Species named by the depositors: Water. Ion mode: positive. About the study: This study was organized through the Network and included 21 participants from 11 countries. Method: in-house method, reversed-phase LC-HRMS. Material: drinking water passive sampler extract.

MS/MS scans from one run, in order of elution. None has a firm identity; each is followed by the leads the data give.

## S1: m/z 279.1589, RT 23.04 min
219.057(12%);150.027(8%);149.023(100%) C8H5O3+
127.112(4%) C8H15O+;109.101(5%) C8H13+;95.086(6%) C7H11+
81.070(7%) C6H9+;80.948(11%);67.055(6%) C5H7+
57.071(21%) C4H9+
Likely formula C16H22O4 ([M+H]+, ion C16H23O4+). Confidence 0.97.
Candidates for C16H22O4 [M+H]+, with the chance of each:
30% Dibutyl phthalate, CCCCOC(=O)c1ccccc1C(=O)OCCCC
8% Diisobutyl phthalate, CC(C)COC(=O)c1ccccc1C(=O)OCC(C)C
62% something else

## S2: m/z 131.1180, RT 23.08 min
131.118(25%) C6H15N2O+ precursor;103.087(22%) C4H11N2O+ (loss of C2H4);86.105(6%)
85.102(100%);74.097(6%) C4H12N+ (loss of C2H3NO);72.081(20%) C4H10N+ (loss of C2H5NO)
58.066(14%) C3H8N+ (loss of C3H7NO);57.071(54%) C4H9+ (loss of C2H6N2O)
Likely formula C6H14N2O ([M+H]+, ion C6H15N2O+). Confidence 0.93.
Candidates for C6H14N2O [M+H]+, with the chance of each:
31% N-butyl-N-ethylnitrous amide, CCCCN(CC)N=O
69% something else

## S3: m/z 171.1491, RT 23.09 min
171.149(85%) C9H19N2O+ precursor;155.107(14%);144.138(10%) C8H18NO+ (loss of HCN)
130.159(21%);126.092(44%) C7H12NO+ (loss of C2H7N);112.112(17%) C7H14N+ (loss of C2H5NO)
109.101(100%) C8H13+ (loss of CH6N2O);100.112(95%) C6H14N+ (loss of C3H5NO);99.081(39%) C6H11O+ (loss of C3H8N2)
89.072(20%) C3H9N2O+ (loss of C6H10);88.953(13%);86.061(19%) C4H8NO+ (loss of C5H11N)
83.086(19%) C6H11+ (loss of C3H8N2O);74.061(93%) C3H8NO+ (loss of C6H11N);72.045(14%) C3H6NO+ (loss of C6H13N)
67.055(46%) C5H7+;58.066(25%) C3H8N+;55.055(10%) C4H7+
Likely formula C9H18N2O ([M+H]+, ion C9H19N2O+). Confidence 0.86.

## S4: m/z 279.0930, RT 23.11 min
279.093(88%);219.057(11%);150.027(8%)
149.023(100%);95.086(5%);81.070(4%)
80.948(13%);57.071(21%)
Tentative composition C18H16OP+. Some main peaks are unassigned, so the spectrum may be mixed.

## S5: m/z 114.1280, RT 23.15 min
98.105(6%);98.097(34%) C6H12N+ (loss of CH4);74.097(32%) C4H12N+ (loss of C3H4)
74.061(8%);72.081(8%) C4H10N+ (loss of C3H6);72.045(10%)
72.028(6%);71.086(100%) C5H11+ (loss of C2H5N);70.066(76%) C4H8N+ (loss of C3H8)
59.050(12%);58.066(7%);56.058(29%)
55.055(13%) C4H7+ (loss of C3H9N);53.003(7%)
Tentative composition C7H16N+. Confidence 0.67.

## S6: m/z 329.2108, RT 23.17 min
329.211(100%) C21H29O3+ precursor;311.201(37%) C21H27O2+ (loss of H2O);287.198(12%)
287.163(53%) C18H23O3+ (loss of C3H6);286.156(43%) C18H22O3+•;271.169(55%) C18H23O2+ (loss of C3H6O)
259.169(13%) C17H23O2+ (loss of C4H6O);217.122(22%) C14H17O2+;193.122(25%) C12H17O2+
149.096(10%) C10H13O+;125.096(13%) C8H13O+;121.101(13%) C9H13+
109.101(24%) C8H13+;107.086(45%) C8H11+;98.985(78%)
95.086(24%) C7H11+;93.070(10%) C7H9+;90.977(38%)
Likely formula C21H28O3 ([M+H]+, ion C21H29O3+). Confidence 0.83.
Candidates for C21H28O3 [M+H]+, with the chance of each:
8% CCCCCc1cc(O)c2c(c1)OC(C)(C)C1=C2C(=O)C(C)CC1
8% CCCCCc1cc(O)c2c(c1)OC(C)(C)C1=C2CC(C)CC1=O
84% something else

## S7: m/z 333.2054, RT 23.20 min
315.231(16%);315.194(9%);276.167(20%)
275.164(100%) C17H23O3+ (loss of C3H6O);264.167(5%);263.164(27%) C16H23O3+ (loss of C4H6O)
257.153(11%) C17H21O2+ (loss of C3H8O2);245.154(3%);225.112(7%) C12H17O4+
208.104(14%);207.101(89%) C12H15O3+;193.123(9%) C12H17O2+
153.091(46%) C9H13O2+;135.117(3%);125.096(21%) C8H13O+
109.101(12%) C8H13+;107.086(28%) C8H11+;71.050(6%) C4H7O+
[M+H]+ of C20H28O4; a weak lead is Cannabichromanon, CCCCCc1cc(O)c2c(c1)OC(C)(C)C(CCC(C)=O)C2=O or something close to it. Confidence 0.52.
Candidates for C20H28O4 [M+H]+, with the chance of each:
47% Cannabichromanon, CCCCCc1cc(O)c2c(c1)OC(C)(C)C(CCC(C)=O)C2=O
53% something else

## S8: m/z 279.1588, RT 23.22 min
219.057(11%);150.027(8%);149.023(100%) C8H5O3+
109.101(3%);95.086(4%) C7H11+;81.070(4%) C6H9+
80.948(9%);57.071(12%) C4H9+
Likely formula C16H22O4 ([M+H]+, ion C16H23O4+). Confidence 0.98.
Candidates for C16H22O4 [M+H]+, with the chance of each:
30% Dibutyl phthalate, CCCCOC(=O)c1ccccc1C(=O)OCCCC
8% Diisobutyl phthalate, CC(C)COC(=O)c1ccccc1C(=O)OCC(C)C
62% something else

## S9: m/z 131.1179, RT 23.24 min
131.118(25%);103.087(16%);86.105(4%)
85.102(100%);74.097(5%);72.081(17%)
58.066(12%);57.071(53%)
Likely formula C6H14N2O ([M+H]+, ion C6H15N2O+).

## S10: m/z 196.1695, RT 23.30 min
194.119(64%);158.154(98%) C9H20NO+ (loss of C3H2);97.102(70%) C7H13+ (loss of C5H9NO)
93.071(68%) C7H9+;91.055(64%) C7H7+;81.071(60%)
74.097(76%) C4H12N+;71.876(52%);69.071(100%) C5H9+
55.940(64%)
Tentative composition C12H22NO+. Confidence 0.87.
Candidates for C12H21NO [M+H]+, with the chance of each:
10% 1-azacyclotridec-3-en-2-one, O=C1C=CCCCCCCCCCN1
8% Cornifronin A, CCCCC(C)C=C(C)C=CC(N)=O
7% 3-ethyl-N-methyl-2-oxatricyclo[3.3.1.13,7]decan-1-amine, CCC12CC3CC(C1)CC(NC)(C3)O2
6% N-[2-(4-methylcyclohex-3-en-1-yl)propan-2-yl]acetamide, CC(=O)NC(C)(C)C1CC=C(C)CC1
3% 1,3-dimethyl-2-oxatricyclo[5.3.1.03,8]undecan-9-amine, CC12CC(N)C3C(CCCC3(C)O1)C2
66% something else

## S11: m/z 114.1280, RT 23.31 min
100.076(8%);98.097(29%) C6H12N+ (loss of CH4);74.097(15%) C4H12N+ (loss of C3H4)
72.045(15%);71.086(100%) C5H11+ (loss of C2H5N);71.030(6%)
70.074(14%);70.066(90%) C4H8N+ (loss of C3H8);69.070(9%) C5H9+ (loss of C2H7N)
57.034(5%);56.058(10%);55.055(8%) C4H7+ (loss of C3H9N)
53.003(8%)
Tentative composition C7H16N+. Confidence 0.67.

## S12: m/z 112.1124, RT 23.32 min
112.112(37%) C7H14N+ precursor;58.066(100%) C3H8N+ (loss of C4H6)
Tentative composition C7H14N+. The call may need more than this one scan. Confidence 0.67.
Candidates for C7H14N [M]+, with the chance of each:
26% 1,1-dimethyl-3,6-dihydro-2H-pyridin-1-ium, C[N+]1(C)CC=CCC1
74% something else

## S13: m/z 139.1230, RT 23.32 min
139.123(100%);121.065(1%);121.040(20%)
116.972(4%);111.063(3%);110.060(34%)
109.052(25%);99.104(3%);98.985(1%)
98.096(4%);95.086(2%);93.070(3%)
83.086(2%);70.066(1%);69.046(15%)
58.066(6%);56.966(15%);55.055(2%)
Tentative composition C8H15N2+. The call may need more than this one scan.

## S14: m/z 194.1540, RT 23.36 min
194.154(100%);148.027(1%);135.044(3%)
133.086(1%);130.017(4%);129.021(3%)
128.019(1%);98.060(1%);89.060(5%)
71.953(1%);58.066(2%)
Tentative composition C12H20NO+. The call may need more than this one scan.

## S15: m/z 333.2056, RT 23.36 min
315.231(12%);315.195(8%) C20H27O3+ (loss of H2O);276.167(22%)
275.164(100%) C17H23O3+ (loss of C3H6O);263.164(26%) C16H23O3+ (loss of C4H6O);257.153(8%) C17H21O2+ (loss of C3H8O2)
225.111(5%);208.105(12%);207.101(95%) C12H15O3+
193.122(11%) C12H17O2+;153.091(46%) C9H13O2+;125.096(20%) C8H13O+
109.102(11%) C8H13+;107.086(26%) C8H11+
[M+H]+ of C20H28O4; a weak lead is Cannabichromanon, CCCCCc1cc(O)c2c(c1)OC(C)(C)C(CCC(C)=O)C2=O or something close to it. Confidence 0.52.
Candidates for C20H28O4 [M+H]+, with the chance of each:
47% Cannabichromanon, CCCCCc1cc(O)c2c(c1)OC(C)(C)C(CCC(C)=O)C2=O
53% something else
